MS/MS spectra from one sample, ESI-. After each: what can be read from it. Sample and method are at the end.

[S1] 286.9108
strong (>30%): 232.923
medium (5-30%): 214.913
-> Likely inorganic or metal-containing ion. This scan alone may not settle the call. Estimated probability 0.78. Retention 248 s. CE 30.

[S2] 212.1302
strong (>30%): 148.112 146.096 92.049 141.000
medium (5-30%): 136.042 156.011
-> Not annotated. The spectrum may be mixed. Retention 250 s. CE 30.

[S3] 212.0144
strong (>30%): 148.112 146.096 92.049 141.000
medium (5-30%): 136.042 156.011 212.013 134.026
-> Not annotated. The spectrum may be mixed. Retention 246 s. CE 30.

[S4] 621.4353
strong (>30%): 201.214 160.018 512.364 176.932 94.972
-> Best ion formula, uncertain: C36H61O8-. This scan alone may not settle the call. Some main peaks are unassigned, so the spectrum may be mixed. Retention 245 s. CE 30.

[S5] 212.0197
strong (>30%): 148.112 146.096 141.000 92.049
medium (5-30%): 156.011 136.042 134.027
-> No annotation. The spectrum may be mixed. Retention 252 s. CE 30.

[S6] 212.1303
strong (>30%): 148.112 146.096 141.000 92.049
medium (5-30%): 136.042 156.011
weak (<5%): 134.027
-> No confident match or formula. The spectrum may be mixed. Retention 244 s. CE 30.

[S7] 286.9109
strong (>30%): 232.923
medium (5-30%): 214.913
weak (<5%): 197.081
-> Likely inorganic or metal-containing ion. This scan alone may not settle the call. Estimated probability 0.78. Retention 251 s. CE 30.

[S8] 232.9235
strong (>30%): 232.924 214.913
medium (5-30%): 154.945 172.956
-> Likely inorganic or metal-containing ion. Estimated probability 0.80. Retention 245 s. CE 30.

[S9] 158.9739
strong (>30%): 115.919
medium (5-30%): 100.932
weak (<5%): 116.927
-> Likely inorganic or metal-containing ion. Estimated probability 0.80. Retention 248 s. CE 30.

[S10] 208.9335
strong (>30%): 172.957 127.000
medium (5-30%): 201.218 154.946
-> Likely inorganic or metal-containing ion. This scan alone may not settle the call. Estimated probability 0.78. Retention 247 s. CE 30.

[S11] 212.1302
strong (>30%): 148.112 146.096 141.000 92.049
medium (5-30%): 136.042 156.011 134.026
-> No confident match or formula. The spectrum may be mixed. Retention 248 s. CE 30.

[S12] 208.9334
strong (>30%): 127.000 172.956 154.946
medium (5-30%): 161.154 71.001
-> Likely inorganic or metal-containing ion. This scan alone may not settle the call. Estimated probability 0.78. Retention 250 s. CE 30.

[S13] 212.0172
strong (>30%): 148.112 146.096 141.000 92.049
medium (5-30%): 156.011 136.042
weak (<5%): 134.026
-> No annotation. Retention 248 s. CE 30.

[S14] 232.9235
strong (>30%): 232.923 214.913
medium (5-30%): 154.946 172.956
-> Likely inorganic or metal-containing ion. Estimated probability 0.80. Retention 247 s. CE 30.

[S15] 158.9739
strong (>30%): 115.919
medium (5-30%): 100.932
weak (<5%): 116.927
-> Likely inorganic or metal-containing ion. Estimated probability 0.80. Retention 243 s. CE 30.

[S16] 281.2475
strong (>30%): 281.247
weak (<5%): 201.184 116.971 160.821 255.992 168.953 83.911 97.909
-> A weak lead: FA 18:1, C18H34O2, [M-H]-. Retention 244 s. CE 30.

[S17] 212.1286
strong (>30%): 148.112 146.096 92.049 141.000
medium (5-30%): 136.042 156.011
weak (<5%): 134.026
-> Mass differences fit CH2O2 + H2O to 148.112. The spectrum may be mixed. Retention 250 s. CE 30.

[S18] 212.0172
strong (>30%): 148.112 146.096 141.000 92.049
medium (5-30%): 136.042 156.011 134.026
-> No annotation. The spectrum may be mixed. Retention 245 s. CE 30.

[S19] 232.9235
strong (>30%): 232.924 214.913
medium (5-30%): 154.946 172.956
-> Likely inorganic or metal-containing ion. Estimated probability 0.80. Retention 249 s. CE 30.

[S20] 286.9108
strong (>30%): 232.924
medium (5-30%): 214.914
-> Likely metal adduct ion. Estimated probability 0.62. Retention 246 s. CE 30.

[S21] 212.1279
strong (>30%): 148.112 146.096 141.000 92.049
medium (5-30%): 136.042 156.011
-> Mass differences fit CH2O2 + H2O to 148.112. The spectrum may be mixed. Retention 248 s. CE 30.

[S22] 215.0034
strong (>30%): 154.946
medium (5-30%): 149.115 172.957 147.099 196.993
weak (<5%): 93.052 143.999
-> Tentative formulas, best first: C10H9Cl2O- (score 0.25, explains 35%); C7H8N2O2PS- (score 0.08, explains 59%). The spectrum may be mixed. Retention 249 s. CE 30.

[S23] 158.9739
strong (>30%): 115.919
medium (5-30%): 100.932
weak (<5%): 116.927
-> Likely inorganic or metal-containing ion. Estimated probability 0.80. Retention 251 s. CE 30.

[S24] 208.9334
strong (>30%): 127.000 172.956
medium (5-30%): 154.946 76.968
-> Likely inorganic or metal-containing ion. This scan alone may not settle the call. Estimated probability 0.78. Retention 245 s. CE 30.

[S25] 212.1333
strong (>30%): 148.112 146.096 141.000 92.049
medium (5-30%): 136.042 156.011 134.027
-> Unknown. The spectrum may be mixed. Retention 245 s. CE 30.

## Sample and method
Instrument: Thermo Q Exactive Plus Orbitrap
Study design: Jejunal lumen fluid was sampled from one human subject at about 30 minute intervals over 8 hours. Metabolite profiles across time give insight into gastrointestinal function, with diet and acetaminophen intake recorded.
Method: CSH, negative mode
Run type: pooled QC
This injection: material: Jejunum
Data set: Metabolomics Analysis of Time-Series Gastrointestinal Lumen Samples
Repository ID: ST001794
